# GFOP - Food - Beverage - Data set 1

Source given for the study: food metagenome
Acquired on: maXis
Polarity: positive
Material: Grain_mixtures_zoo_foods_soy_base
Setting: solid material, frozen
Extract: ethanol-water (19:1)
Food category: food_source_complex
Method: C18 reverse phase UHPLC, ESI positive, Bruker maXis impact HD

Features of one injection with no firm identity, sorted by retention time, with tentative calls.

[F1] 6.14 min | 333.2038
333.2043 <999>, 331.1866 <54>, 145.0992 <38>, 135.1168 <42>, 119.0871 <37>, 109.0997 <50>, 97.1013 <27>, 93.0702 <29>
Best ion formula, uncertain: C18H30NaO4+.

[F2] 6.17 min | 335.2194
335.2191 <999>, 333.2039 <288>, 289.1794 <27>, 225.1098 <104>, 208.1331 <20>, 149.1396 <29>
C18H32NaO4+; most likely C18H32O4 as [M+Na]+. No structure assigned.

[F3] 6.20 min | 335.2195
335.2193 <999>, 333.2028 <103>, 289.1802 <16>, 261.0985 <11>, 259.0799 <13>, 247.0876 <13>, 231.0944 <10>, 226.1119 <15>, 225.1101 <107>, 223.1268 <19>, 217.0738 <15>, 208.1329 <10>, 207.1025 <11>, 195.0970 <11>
Best ion formula, uncertain: C18H32NaO4+.

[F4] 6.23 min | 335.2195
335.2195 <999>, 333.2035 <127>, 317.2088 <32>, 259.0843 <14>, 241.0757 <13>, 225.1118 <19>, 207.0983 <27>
C18H32NaO4+; most likely C18H32O4 as [M+Na]+. No structure assigned.

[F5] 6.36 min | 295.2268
293.2111 <424>, 277.2163 <707> <C18H29O2+>, 165.1261 <319>, 163.1109 <242> <C11H15O+>, 161.1337 <277>, 159.1170 <250> <C12H15+>, 151.1117 <875> <C10H15O+>, 149.1313 <289>, 147.1174 <566> <C11H15+>, 145.0999 <224>, 137.0959 <235> <C9H13O+>, 135.1164 <498> <C10H15+>, 133.1013 <630> <C10H13+>, 131.0856 <331> <C10H11+>, 125.0960 <543> <C8H13O+>, 123.1173 <220> <C9H15+>, 123.0805 <205> <C8H11O+>, 121.1003 <614> <C9H13+>, 119.0848 <470> <C9H11+>, 117.0695 <219> <C9H9+>, 111.0809 <248> <C7H11O+>, 109.1005 <764> <C8H13+>, 109.0649 <310> <C7H9O+>, 107.0857 <979> <C8H11+>, 105.0706 <631> <C8H9+>, 97.1008 <390> <C7H13+>, 97.0647 <202> <C6H9O+>, 95.0862 <959> <C7H11+>, 95.0490 <349> <C6H7O+>, 93.0701 <999> <C7H9+>, 91.0545 <651> <C7H7+>, 83.0866 <328>, 83.0492 <212> <C5H7O+>, 81.0700 <848> <C6H9+>, 79.0545 <405> <C6H7+>, 67.0548 <358> <C5H7+>
C18H31O3+; most likely C18H30O3 as [M+H]+. No structure assigned. Class: Fatty Acyls. Confidence 0.94.

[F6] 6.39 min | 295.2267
293.2105 <667>, 277.2156 <247> <C18H29O2+>, 165.1275 <369> <C11H17O+>, 163.1118 <210> <C11H15O+>, 159.1180 <225>, 151.1120 <999> <C10H15O+>, 149.1329 <287> <C11H17+>, 147.1169 <409> <C11H15+>, 145.1015 <297> <C11H13+>, 139.1112 <299> <C9H15O+>, 137.0965 <165> <C9H13O+>, 135.1169 <567> <C10H15+>, 135.0784 <166>, 133.1005 <500> <C10H13+>, 131.0858 <398> <C10H11+>, 125.0950 <231> <C8H13O+>, 123.1176 <175> <C9H15+>, 121.1010 <592> <C9H13+>, 119.0849 <392> <C9H11+>, 117.0694 <202> <C9H9+>, 111.0805 <173> <C7H11O+>, 109.1009 <441> <C8H13+>, 109.0653 <268> <C7H9O+>, 107.0858 <875> <C8H11+>, 105.0695 <612> <C8H9+>, 97.1017 <270> <C7H13+>, 97.0652 <195> <C6H9O+>, 95.0851 <681> <C7H11+>, 95.0498 <377> <C6H7O+>, 93.0702 <685> <C7H9+>, 91.0545 <488> <C7H7+>, 83.0865 <230>, 83.0496 <197> <C5H7O+>, 81.0706 <601> <C6H9+>, 79.0545 <477> <C6H7+>, 67.0557 <213>
C18H31O3+; most likely C18H30O3 as [M+H]+. No structure assigned. Class: Fatty Acyls. Confidence 0.92.

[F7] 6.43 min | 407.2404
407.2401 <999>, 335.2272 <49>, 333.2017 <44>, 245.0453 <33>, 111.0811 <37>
Best ion formula, uncertain: C21H36NaO6+.

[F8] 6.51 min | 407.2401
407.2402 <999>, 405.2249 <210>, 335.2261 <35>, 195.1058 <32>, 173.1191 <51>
Best ion formula, uncertain: C21H36NaO6+.

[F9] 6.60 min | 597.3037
595.3470 <178>, 594.3365 <44>, 351.2141 <23>, 340.2568 <18>, 339.2527 <65> <C20H35O4+>, 338.2776 <291>, 337.2740 <999> <C21H37O3+>, 337.1969 <61>, 336.2198 <20>, 335.2170 <35>, 335.0708 <41>, 333.1976 <18>, 293.2167 <40>, 289.1756 <51>, 283.1552 <20>, 277.2132 <28>, 264.2424 <30>, 263.2376 <80> <C18H31O+>, 261.0383 <59> <C13H9O6+>, 246.2309 <19>, 245.2236 <25>, 227.1269 <20>, 189.1130 <21>, 173.0206 <54> <C3H10O6P+>, 163.1448 <21>, 155.0107 <136> <C3H8O5P+>, 135.1178 <33>, 133.0986 <23>, 123.1194 <24>, 121.1014 <33>, 119.0859 <28>, 109.1010 <25>, 107.0859 <27>, 98.9853 <74>, 95.0857 <32>, 81.0697 <21>
Tentatively the lipid LPI 18:2 (C27H49O12P, [M+H]+). Confidence 0.65.

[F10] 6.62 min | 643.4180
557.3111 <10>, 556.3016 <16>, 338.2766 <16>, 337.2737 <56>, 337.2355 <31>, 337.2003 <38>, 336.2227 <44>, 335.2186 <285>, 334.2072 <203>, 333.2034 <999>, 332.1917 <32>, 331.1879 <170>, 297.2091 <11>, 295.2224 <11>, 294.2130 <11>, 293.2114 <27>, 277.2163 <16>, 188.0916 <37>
Formula: undetermined. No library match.

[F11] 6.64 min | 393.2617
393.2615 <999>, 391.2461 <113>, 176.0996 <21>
Best ion formula, uncertain: C21H38NaO5+. A better scan would help confirm this.

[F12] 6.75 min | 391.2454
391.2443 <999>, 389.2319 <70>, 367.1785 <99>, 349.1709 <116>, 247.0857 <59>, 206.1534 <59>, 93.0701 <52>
Best ion formula, uncertain: C21H36NaO5+. A better scan would help confirm this.

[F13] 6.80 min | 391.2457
391.2455 <999> <precursor>, 367.1703 <14>, 261.2204 <16> <C18H29O+>, 95.0858 <12> <C7H11+>
Best ion formula, uncertain: C21H36NaO5+. Confidence 0.74.

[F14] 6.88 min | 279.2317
279.2318 <57> <precursor>, 277.2152 <32>, 187.1373 <36>, 173.1315 <87>, 163.1481 <38>, 159.1173 <42>, 151.1473 <45> <C11H19+>, 149.1322 <65> <C11H17+>, 149.0994 <38>, 147.1159 <87> <C11H15+>, 145.1009 <94> <C11H13+>, 137.1311 <83>, 137.0968 <42> <C9H13O+>, 135.1166 <199> <C10H15+>, 133.1008 <134> <C10H13+>, 131.0849 <177> <C10H11+>, 123.1157 <212>, 123.0787 <31>, 121.1017 <176> <C9H13+>, 119.0855 <112> <C9H11+>, 117.0692 <48> <C9H9+>, 110.1037 <51>, 109.1003 <358> <C8H13+>, 107.0850 <289> <C8H11+>, 106.0738 <33>, 105.0706 <73> <C8H9+>, 97.1035 <29>, 97.0663 <28>, 96.0908 <95>, 95.0857 <999> <C7H11+>, 93.0704 <251> <C7H9+>, 91.0539 <147> <C7H7+>, 82.0739 <72>, 81.0703 <736> <C6H9+>, 79.0547 <190> <C6H7+>, 67.0552 <271>
Probably FA 18:3, C18H30O2, as [M+H]+. Confidence 0.81.

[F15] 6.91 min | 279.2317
279.2296 <67> <precursor>, 277.2122 <78>, 261.2031 <47>, 260.1972 <70>, 173.1320 <88>, 163.1061 <68>, 161.1327 <117> <C12H17+>, 159.1139 <68>, 149.1310 <124>, 149.0962 <106> <C10H13O+>, 147.1173 <140> <C11H15+>, 145.1011 <157> <C11H13+>, 137.1320 <135> <C10H17+>, 135.1199 <97>, 135.0737 <59>, 134.1009 <58>, 133.1010 <210> <C10H13+>, 131.0854 <114> <C10H11+>, 123.1171 <197> <C9H15+>, 123.0840 <58>, 121.1010 <219> <C9H13+>, 119.0870 <56>, 110.1029 <47>, 109.1017 <746> <C8H13+>, 107.0853 <279> <C8H11+>, 105.0708 <136>, 99.0795 <47> <C6H11O+>, 95.0855 <999> <C7H11+>, 95.0505 <56>, 93.0698 <315> <C7H9+>, 91.0537 <64> <C7H7+>, 82.0752 <48>, 81.0704 <774> <C6H9+>, 79.0542 <245> <C6H7+>, 79.0373 <52>, 67.0550 <184> <C5H7+>
Probably FA 18:3, C18H30O2, as [M+H]+. Confidence 0.81.

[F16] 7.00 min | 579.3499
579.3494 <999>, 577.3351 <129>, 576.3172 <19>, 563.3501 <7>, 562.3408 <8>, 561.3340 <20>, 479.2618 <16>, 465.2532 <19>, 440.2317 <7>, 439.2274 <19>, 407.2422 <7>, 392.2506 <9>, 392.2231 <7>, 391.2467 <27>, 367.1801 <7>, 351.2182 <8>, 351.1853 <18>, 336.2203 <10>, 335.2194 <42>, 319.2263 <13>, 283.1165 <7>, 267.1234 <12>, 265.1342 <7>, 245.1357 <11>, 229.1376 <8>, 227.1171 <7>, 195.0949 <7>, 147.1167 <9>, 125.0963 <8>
Best ion formula, uncertain: C30H52NaO9+.
